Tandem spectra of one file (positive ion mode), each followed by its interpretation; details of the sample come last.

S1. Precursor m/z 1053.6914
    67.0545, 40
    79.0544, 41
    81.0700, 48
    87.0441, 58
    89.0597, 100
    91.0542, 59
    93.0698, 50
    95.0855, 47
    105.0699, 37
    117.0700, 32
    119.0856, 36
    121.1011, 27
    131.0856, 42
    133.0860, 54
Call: Best ion formula, uncertain: C52H102NaO19+. Another ion of the same compound would help confirm this. Eluted at 8.3 min.
Peaks: 67.0545 = C5H7+; 79.0544 = C6H7+; 81.0700 = C6H9+; 87.0441 = C4H7O2+; 89.0597 = C4H9O2+; 91.0542 = C7H7+; 93.0698 = C7H9+; 95.0855 = C7H11+; 105.0699 = C8H9+; 117.0700 = C9H9+; 119.0856 = C9H11+; 121.1011 = C9H13+; 131.0856 = C10H11+

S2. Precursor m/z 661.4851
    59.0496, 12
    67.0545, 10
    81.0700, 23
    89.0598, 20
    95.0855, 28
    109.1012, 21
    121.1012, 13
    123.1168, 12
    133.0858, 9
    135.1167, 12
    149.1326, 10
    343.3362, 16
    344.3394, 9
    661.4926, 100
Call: By mass alone: 149.1326 C11H17+, 135.1167 C10H15+, 123.1168 C9H15+, 121.1012 C9H13+, 109.1012 C8H13+, 95.0855 C7H11+, 89.0598 C4H9O2+, 81.0700 C6H9+, 67.0545 C5H7+, 59.0496 C3H7O+. No confident formula. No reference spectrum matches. Eluted at 8.3 min.

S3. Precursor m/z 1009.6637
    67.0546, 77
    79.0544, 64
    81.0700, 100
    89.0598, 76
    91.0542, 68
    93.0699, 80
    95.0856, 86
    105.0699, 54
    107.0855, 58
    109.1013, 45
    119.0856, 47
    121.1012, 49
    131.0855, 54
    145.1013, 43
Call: By mass alone: 145.1013 C11H13+, 131.0855 C10H11+, 121.1012 C9H13+, 119.0856 C9H11+, 109.1013 C8H13+, 107.0855 C8H11+, 105.0699 C8H9+, 95.0856 C7H11+, 93.0699 C7H9+, 91.0542 C7H7+, 89.0598 C4H9O2+, 81.0700 C6H9+, 79.0544 C6H7+, 67.0546 C5H7+. No confident formula. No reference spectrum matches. Eluted at 8.4 min.

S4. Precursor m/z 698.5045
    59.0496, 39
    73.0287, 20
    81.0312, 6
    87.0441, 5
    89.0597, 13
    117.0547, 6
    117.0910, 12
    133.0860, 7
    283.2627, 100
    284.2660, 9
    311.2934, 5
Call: Tentatively CCCCCCCCCCCCCCCC(=O)OCCOCCOCCOCCOCCOCCOCCOCCOCCC(=O)O or a related isomer (C35H68O12, [M+NH4]+). Eluted at 8.4 min.
Peaks: 59.0496 = C3H7O+; 73.0287 = C3H5O2+; 87.0441 = C4H7O2+; 89.0597 = C4H9O2+; 117.0547 = C5H9O3+; 117.0910 = C6H13O2+; 283.2627 = C18H35O2+; 311.2934 = C20H39O2+
Ranked candidates for C35H68O12 [M+NH4]+: CCCCCCCCCCCCCCCC(=O)OCCOCCOCCOCCOCCOCCOCCOCCOCCC(=O)O: 0.26; CCCCCCCCCCCCCCCC(=O)OCCOCCOCCOCCOCCOCCOCCOCCOCC(=O)OC: 0.11; not listed: 0.63

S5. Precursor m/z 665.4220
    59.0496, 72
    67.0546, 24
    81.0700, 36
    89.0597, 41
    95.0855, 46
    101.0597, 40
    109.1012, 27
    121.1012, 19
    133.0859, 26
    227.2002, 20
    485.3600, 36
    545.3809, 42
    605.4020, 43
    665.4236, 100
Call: Best ion formula, uncertain: C35H62NaO10+. Eluted at 8.4 min.
Peaks: 59.0496 = C3H7O+; 67.0546 = C5H7+; 81.0700 = C6H9+; 95.0855 = C7H11+; 101.0597 = C5H9O2+; 109.1012 = C8H13+; 121.1012 = C9H13+; 227.2002 = C14H27O2+; 485.3600 = C29H50NaO4+ loss of C6H12O6; 545.3809 = C31H54NaO6+ loss of C4H8O4; 605.4020 = C33H58NaO8+ loss of C2H4O2; 665.4236 = C35H62NaO10+ (precursor)

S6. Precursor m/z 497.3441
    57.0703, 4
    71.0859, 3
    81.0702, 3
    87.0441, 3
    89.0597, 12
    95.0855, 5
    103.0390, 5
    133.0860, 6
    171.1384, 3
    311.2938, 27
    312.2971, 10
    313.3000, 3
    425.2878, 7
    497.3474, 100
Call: Likely formula C26H50O7 ([M+Na]+, ion C26H50NaO7+). Eluted at 8.4 min.
Peaks: 57.0703 = C4H9+; 71.0859 = C5H11+; 81.0702 = C6H9+; 87.0441 = C4H7O2+; 95.0855 = C7H11+; 103.0390 = C4H7O3+; 171.1384 = C10H19O2+; 311.2938 = C20H39O2+ loss of C6H11NaO5; 425.2878 = C22H42NaO6+ loss of C4H8O; 497.3474 = C26H50NaO7+ (precursor)

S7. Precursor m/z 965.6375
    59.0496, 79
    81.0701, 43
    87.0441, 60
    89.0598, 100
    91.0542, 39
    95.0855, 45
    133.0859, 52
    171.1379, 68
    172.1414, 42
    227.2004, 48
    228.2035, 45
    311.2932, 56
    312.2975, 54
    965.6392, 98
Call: By mass alone: 171.1379 C10H19O2+, 95.0855 C7H11+, 91.0542 C7H7+, 89.0598 C4H9O2+, 87.0441 C4H7O2+, 81.0701 C6H9+, 59.0496 C3H7O+. No confident formula. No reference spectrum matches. Eluted at 8.4 min.

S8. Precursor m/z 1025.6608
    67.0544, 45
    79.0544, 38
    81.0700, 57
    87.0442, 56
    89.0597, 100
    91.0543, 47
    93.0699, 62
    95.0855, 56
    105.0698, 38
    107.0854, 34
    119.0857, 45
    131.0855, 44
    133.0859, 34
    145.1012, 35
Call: By mass alone: 145.1012 C11H13+, 131.0855 C10H11+, 119.0857 C9H11+, 107.0854 C8H11+, 105.0698 C8H9+, 95.0855 C7H11+, 93.0699 C7H9+, 91.0543 C7H7+, 89.0597 C4H9O2+, 87.0442 C4H7O2+, 81.0700 C6H9+, 79.0544 C6H7+, 67.0544 C5H7+. No confident formula. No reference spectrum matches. Eluted at 8.4 min.

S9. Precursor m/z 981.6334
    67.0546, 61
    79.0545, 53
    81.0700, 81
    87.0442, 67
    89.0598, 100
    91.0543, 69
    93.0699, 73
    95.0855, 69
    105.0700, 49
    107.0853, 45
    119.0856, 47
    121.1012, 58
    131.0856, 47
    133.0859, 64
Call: By mass alone: 131.0856 C10H11+, 121.1012 C9H13+, 119.0856 C9H11+, 107.0853 C8H11+, 105.0700 C8H9+, 95.0855 C7H11+, 93.0699 C7H9+, 91.0543 C7H7+, 89.0598 C4H9O2+, 87.0442 C4H7O2+, 81.0700 C6H9+, 79.0545 C6H7+, 67.0546 C5H7+. No confident formula. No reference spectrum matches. Eluted at 8.4 min.

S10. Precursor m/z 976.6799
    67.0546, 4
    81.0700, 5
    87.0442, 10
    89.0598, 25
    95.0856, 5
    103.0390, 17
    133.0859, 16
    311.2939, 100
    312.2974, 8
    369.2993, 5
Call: By mass alone: 103.0390 C4H7O3+, 89.0598 C4H9O2+, 87.0442 C4H7O2+, 81.0700 C6H9+. No confident formula. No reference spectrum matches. Eluted at 8.4 min.

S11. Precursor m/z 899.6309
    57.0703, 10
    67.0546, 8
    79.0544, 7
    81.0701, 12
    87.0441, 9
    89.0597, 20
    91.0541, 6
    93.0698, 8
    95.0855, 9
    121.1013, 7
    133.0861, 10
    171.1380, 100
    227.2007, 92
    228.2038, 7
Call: Best ion formula, uncertain: C46H91O16+. Another ion of the same compound would help confirm this. Eluted at 8.5 min.
Peaks: 57.0703 = C4H9+; 67.0546 = C5H7+; 79.0544 = C6H7+; 81.0701 = C6H9+; 87.0441 = C4H7O2+; 89.0597 = C4H9O2+; 91.0541 = C7H7+; 93.0698 = C7H9+; 95.0855 = C7H11+; 121.1013 = C9H13+; 171.1380 = C10H19O2+; 227.2007 = C14H27O2+

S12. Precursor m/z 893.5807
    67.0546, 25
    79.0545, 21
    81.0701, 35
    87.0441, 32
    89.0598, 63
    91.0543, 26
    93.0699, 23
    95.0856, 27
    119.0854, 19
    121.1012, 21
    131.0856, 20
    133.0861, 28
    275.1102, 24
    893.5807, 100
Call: Tentatively CCCCCCCCCCCCCCCCCC(=O)OCCOCCOCCOCCOCCOCCOCCOCCOCCOCCOCCOCCOCC(=O)O or a related isomer (C44H86O16, [M+Na]+). Another ion of the same compound would help confirm this. Eluted at 8.5 min.
Peaks: 67.0546 = C5H7+; 79.0545 = C6H7+; 81.0701 = C6H9+; 87.0441 = C4H7O2+; 89.0598 = C4H9O2+; 91.0543 = C7H7+; 93.0699 = C7H9+; 95.0856 = C7H11+; 119.0854 = C9H11+; 121.1012 = C9H13+; 131.0856 = C10H11+; 275.1102 = C10H20NaO7+; 893.5807 = C44H86NaO16+ (precursor)

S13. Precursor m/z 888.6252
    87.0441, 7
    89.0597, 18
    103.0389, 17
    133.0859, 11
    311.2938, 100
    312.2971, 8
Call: Tentatively CCCCCCCCCCCCCCCCCC(=O)OCCOCCOCCOCCOCCOCCOCCOCCOCCOCCOCCOCCOCC(=O)O or a related isomer (C44H86O16, [M+NH4]+). Likely class: Carboxylic acids and derivatives. Eluted at 8.5 min.
Peaks: 87.0441 = C4H7O2+; 89.0597 = C4H9O2+; 103.0389 = C4H7O3+; 311.2938 = C20H39O2+
Ranked candidates for C44H86O16 [M+NH4]+: CCCCCCCCCCCCCCCCCC(=O)OCCOCCOCCOCCOCCOCCOCCOCCOCCOCCOCCOCCOCC(=O)O: 0.68; not listed: 0.32

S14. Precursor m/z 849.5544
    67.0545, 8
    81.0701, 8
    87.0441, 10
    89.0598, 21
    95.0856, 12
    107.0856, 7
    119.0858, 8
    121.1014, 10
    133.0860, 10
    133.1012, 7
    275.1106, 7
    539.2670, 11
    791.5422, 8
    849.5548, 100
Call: Likely formula C42H82O15 ([M+Na]+, ion C42H82NaO15+). This scan alone may not settle the call. Eluted at 8.5 min.
Peaks: 67.0545 = C5H7+; 81.0701 = C6H9+; 87.0441 = C4H7O2+; 89.0598 = C4H9O2+; 95.0856 = C7H11+; 107.0856 = C8H11+; 119.0858 = C9H11+; 121.1014 = C9H13+; 275.1106 = C10H20NaO7+; 539.2670 = C22H44NaO13+; 849.5548 = C42H82NaO15+ (precursor)
Ranked candidates for C42H82O15 [M+Na]+: CCCCCCCCCCCCCCCCCC(=O)OCCOCCOCCOCCOCCOCCOCCOCCOCCOCCOCCOCC(=O)O: 0.39; not listed: 0.61

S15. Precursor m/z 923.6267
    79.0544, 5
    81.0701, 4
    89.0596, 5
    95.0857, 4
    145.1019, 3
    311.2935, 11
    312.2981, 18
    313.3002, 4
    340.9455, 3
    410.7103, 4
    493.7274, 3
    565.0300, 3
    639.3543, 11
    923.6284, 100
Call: Best ion formula, uncertain: C46H92NaO16+. This scan alone may not settle the call. Eluted at 8.5 min.
Peaks: 79.0544 = C6H7+; 81.0701 = C6H9+; 89.0596 = C4H9O2+; 95.0857 = C7H11+; 145.1019 = C11H13+; 311.2935 = C20H39O2+; 639.3543 = C28H56NaO14+; 923.6284 = C46H92NaO16+ (precursor)
Ranked candidates for C46H92O16 [M+Na]+: CCCCCCCCCCCCCCCCCC(=O)OCCOCCOCCOCCOCCOCCOCCOCCOCCOCCOCCOCCOCCOCCO: 0.29; not listed: 0.71

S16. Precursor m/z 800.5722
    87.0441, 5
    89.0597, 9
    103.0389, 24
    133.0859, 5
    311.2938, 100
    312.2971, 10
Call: [M+NH4]+ of C40H78O14; probably CCCCCCCCCCCCCCCCCC(=O)OCCOCCOCCOCCOCCOCCOCCOCCOCCOCCOCC(=O)O or a near isomer. Likely class: Carboxylic acids and derivatives. Eluted at 8.5 min.
Peaks: 87.0441 = C4H7O2+; 89.0597 = C4H9O2+; 103.0389 = C4H7O3+; 311.2938 = C20H39O2+
Ranked candidates for C40H78O14 [M+NH4]+: CCCCCCCCCCCCCCCCCC(=O)OCCOCCOCCOCCOCCOCCOCCOCCOCCOCCOCC(=O)O: 0.74; not listed: 0.26

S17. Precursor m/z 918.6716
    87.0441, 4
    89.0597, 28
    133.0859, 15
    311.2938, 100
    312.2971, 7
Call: [M+NH4]+ of C46H92O16; probably CCCCCCCCCCCCCCCCCC(=O)OCCOCCOCCOCCOCCOCCOCCOCCOCCOCCOCCOCCOCCOCCO or a near isomer. Likely class: Fatty Acyls. Eluted at 8.5 min.
Peaks: 87.0441 = C4H7O2+; 89.0597 = C4H9O2+; 311.2938 = C20H39O2+
Ranked candidates for C46H92O16 [M+NH4]+: CCCCCCCCCCCCCCCCCC(=O)OCCOCCOCCOCCOCCOCCOCCOCCOCCOCCOCCOCCOCCOCCO: 0.70; not listed: 0.30

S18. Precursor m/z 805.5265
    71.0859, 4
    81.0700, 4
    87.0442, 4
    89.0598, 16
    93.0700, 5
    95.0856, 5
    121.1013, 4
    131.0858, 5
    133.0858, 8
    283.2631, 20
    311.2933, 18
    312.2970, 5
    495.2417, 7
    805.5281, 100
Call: Likely formula C40H78O14 ([M+Na]+, ion C40H78NaO14+). This scan alone may not settle the call. Eluted at 8.5 min.
Peaks: 71.0859 = C5H11+; 81.0700 = C6H9+; 87.0442 = C4H7O2+; 89.0598 = C4H9O2+; 93.0700 = C7H9+; 95.0856 = C7H11+; 121.1013 = C9H13+; 131.0858 = C10H11+; 283.2631 = C18H35O2+; 311.2933 = C20H39O2+; 805.5281 = C40H78NaO14+ (precursor)
Ranked candidates for C40H78O14 [M+Na]+: CCCCCCCCCCCCCCCCCC(=O)OCCOCCOCCOCCOCCOCCOCCOCCOCCOCCOCC(=O)O: 0.39; not listed: 0.61

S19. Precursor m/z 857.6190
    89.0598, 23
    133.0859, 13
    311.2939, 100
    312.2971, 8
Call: Best ion formula, uncertain: C44H89O15+. Eluted at 8.5 min.
Peaks: 89.0598 = C4H9O2+; 311.2939 = C20H39O2+

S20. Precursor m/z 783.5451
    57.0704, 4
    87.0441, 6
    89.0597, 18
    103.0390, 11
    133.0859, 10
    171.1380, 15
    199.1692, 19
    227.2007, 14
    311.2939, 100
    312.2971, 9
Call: Tentatively CCCCCCCCCCCCCCCCCC(=O)OCCOCCOCCOCCOCCOCCOCCOCCOCCOCCOCC(=O)O or a related isomer (C40H78O14, [M+H]+). Eluted at 8.5 min.
Peaks: 57.0704 = C4H9+; 87.0441 = C4H7O2+; 89.0597 = C4H9O2+; 103.0390 = C4H7O3+; 171.1380 = C10H19O2+; 199.1692 = C12H23O2+; 227.2007 = C14H27O2+; 311.2939 = C20H39O2+
Ranked candidates for C40H78O14 [M+H]+: CCCCCCCCCCCCCCCCCC(=O)OCCOCCOCCOCCOCCOCCOCCOCCOCCOCCOCC(=O)O: 0.57; not listed: 0.43

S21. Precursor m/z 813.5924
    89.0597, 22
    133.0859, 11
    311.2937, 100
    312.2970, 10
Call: Tentatively CCCCCCCCCCCCCCCCCC(=O)OCCOCCOCCOCCOCCOCCOCCOCCOCCOCCOCCOCCO or a related isomer (C42H84O14, [M+H]+). Likely class: Fatty Acyls. Eluted at 8.5 min.
Peaks: 89.0597 = C4H9O2+; 311.2937 = C20H39O2+
Ranked candidates for C42H84O14 [M+H]+: CCCCCCCCCCCCCCCCCC(=O)OCCOCCOCCOCCOCCOCCOCCOCCOCCOCCOCCOCCO: 0.68; not listed: 0.32

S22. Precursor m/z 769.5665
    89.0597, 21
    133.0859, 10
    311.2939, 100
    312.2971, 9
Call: Tentatively CCCCCCCCCCCCCCCCCC(=O)OCCOCCOCCOCCOCCOCCOCCOCCOCCOCCOCCO or a related isomer (C40H80O13, [M+H]+). Eluted at 8.5 min.
Peaks: 89.0597 = C4H9O2+; 311.2939 = C20H39O2+
Ranked candidates for C40H80O13 [M+H]+: CCCCCCCCCCCCCCCCCC(=O)OCCOCCOCCOCCOCCOCCOCCOCCOCCOCCOCCO: 0.67; not listed: 0.33

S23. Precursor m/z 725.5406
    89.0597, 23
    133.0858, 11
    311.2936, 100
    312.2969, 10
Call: Tentatively CCCCCCCCCCCCCCCCCC(=O)OCCOCCOCCOCCOCCOCCOCCOCCOCCOCCO or a related isomer (C38H76O12, [M+H]+). Eluted at 8.6 min.
Peaks: 89.0597 = C4H9O2+; 311.2936 = C20H39O2+
Ranked candidates for C38H76O12 [M+H]+: CCCCCCCCCCCCCCCCCC(=O)OCCOCCOCCOCCOCCOCCOCCOCCOCCOCCO: 0.57; not listed: 0.43

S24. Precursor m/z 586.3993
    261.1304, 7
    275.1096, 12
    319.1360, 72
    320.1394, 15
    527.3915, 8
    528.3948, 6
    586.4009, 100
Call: Tentatively CCCCCCCCCCCCCCCCCC(=O)OCCOCCOCCOCCOCCOCC(=O)O or a related isomer (C30H58O9, [M+Na]+). The selected precursor is its M+1 isotope peak. Eluted at 8.6 min.

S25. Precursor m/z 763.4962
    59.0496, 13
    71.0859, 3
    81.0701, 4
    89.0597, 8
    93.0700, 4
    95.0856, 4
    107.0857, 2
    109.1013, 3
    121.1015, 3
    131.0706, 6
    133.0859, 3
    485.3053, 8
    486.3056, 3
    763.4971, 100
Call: By mass alone: 131.0706 C6H11O3+, 121.1015 C9H13+, 109.1013 C8H13+, 107.0857 C8H11+, 95.0856 C7H11+, 93.0700 C7H9+, 89.0597 C4H9O2+, 81.0701 C6H9+, 71.0859 C5H11+, 59.0496 C3H7O+. No confident formula. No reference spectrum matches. Eluted at 8.6 min.

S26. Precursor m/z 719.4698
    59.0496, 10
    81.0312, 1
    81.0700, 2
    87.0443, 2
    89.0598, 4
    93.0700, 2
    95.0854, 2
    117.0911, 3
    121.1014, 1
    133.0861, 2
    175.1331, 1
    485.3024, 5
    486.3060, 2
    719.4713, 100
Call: By mass alone: 121.1014 C9H13+, 117.0911 C6H13O2+, 95.0854 C7H11+, 93.0700 C7H9+, 89.0598 C4H9O2+, 87.0443 C4H7O2+, 81.0700 C6H9+, 59.0496 C3H7O+. No confident formula. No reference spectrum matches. Eluted at 8.6 min.

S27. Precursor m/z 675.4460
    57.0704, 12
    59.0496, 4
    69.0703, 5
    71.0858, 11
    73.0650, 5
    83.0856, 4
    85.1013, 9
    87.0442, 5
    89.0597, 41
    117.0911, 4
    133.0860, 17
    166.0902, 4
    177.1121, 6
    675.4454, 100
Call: By mass alone: 117.0911 C6H13O2+, 89.0597 C4H9O2+, 87.0442 C4H7O2+, 85.1013 C6H13+, 83.0856 C6H11+, 73.0650 C4H9O+, 71.0858 C5H11+, 69.0703 C5H9+, 59.0496 C3H7O+, 57.0704 C4H9+. No confident formula. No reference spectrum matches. Eluted at 8.6 min.

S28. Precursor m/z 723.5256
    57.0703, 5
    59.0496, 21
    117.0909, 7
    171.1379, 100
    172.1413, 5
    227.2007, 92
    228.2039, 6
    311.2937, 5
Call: Best ion formula, uncertain: C38H75O12+. Another ion of the same compound would help confirm this. Eluted at 8.6 min.
Peaks: 57.0703 = C4H9+; 59.0496 = C3H7O+; 117.0909 = C6H13O2+; 171.1379 = C10H19O2+; 227.2007 = C14H27O2+; 311.2937 = C20H39O2+

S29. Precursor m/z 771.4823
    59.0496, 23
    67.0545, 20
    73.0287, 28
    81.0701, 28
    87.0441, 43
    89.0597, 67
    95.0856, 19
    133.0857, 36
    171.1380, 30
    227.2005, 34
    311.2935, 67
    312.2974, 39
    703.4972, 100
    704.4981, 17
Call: By mass alone: 171.1380 C10H19O2+, 95.0856 C7H11+, 89.0597 C4H9O2+, 87.0441 C4H7O2+, 81.0701 C6H9+, 73.0287 C3H5O2+, 67.0545 C5H7+, 59.0496 C3H7O+. No confident formula. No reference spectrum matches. Eluted at 8.6 min.

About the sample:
Sample origin: Homo sapiens
Instrument: Q Exactive
Study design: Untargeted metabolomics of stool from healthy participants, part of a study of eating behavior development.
Sample metadata: material: stool; extract: ethanol-water (9:1); method: C18 RP-UHPLC, Q Exactive, positive mode; clinical group: healthy
Study: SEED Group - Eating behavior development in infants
Keywords: Metabolomics
